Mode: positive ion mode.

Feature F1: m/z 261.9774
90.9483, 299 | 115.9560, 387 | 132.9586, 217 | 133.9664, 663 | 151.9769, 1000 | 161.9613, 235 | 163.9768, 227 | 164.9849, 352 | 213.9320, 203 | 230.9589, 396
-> Likely inorganic or metal-containing ion. Eluted at 3.6 min.

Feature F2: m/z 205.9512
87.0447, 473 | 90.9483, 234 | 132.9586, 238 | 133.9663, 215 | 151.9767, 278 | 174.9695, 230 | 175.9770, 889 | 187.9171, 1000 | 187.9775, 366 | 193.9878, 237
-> Likely inorganic or metal-containing ion. Eluted at 3.6 min.

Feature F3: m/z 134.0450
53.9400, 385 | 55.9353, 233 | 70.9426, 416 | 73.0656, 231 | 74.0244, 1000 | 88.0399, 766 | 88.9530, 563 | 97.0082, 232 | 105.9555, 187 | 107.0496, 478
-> [M+H]+ of C4H7NO4, probably Aspartic acid, NC(CC(=O)O)C(=O)O. Much of the strong signal is not assigned to this ion. Eluted at 3.7 min.

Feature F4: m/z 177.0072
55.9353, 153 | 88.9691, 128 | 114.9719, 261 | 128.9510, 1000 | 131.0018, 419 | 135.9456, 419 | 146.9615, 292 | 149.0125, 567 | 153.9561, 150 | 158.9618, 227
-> Likely inorganic or metal-containing ion. Eluted at 3.7 min.

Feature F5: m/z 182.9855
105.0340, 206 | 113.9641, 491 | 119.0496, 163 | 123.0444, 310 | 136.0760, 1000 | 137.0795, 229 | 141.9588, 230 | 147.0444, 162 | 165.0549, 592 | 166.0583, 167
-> Reads as iron adduct ion (FeC5H7N2O2+). This scan alone may not settle the call. Eluted at 3.7 min.

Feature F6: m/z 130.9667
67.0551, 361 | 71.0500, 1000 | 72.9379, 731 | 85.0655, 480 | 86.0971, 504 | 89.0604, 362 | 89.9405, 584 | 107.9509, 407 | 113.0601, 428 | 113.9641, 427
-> No confident formula. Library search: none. Eluted at 3.8 min.

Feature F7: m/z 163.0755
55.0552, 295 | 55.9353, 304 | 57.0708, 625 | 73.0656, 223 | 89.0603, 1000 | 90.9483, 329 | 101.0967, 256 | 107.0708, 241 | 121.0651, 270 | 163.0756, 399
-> Likely formula C10H10O2 ([M+H]+, ion C10H11O2+). Eluted at 3.8 min.

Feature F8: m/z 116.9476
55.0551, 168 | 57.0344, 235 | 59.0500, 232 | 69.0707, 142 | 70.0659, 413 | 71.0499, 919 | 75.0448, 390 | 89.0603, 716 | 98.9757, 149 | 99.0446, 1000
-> No confident formula. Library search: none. Eluted at 3.8 min.

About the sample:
Organism or sample type: Mus musculus
Mass spectrometer: Q-Exactive
Study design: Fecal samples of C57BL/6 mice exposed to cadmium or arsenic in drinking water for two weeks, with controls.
Strain: C57BL/6
Method: nanoLC Q-Exactive positive DDA
Material: feces
Medium: drinking water
Time: 2 weeks exposure
Dataset: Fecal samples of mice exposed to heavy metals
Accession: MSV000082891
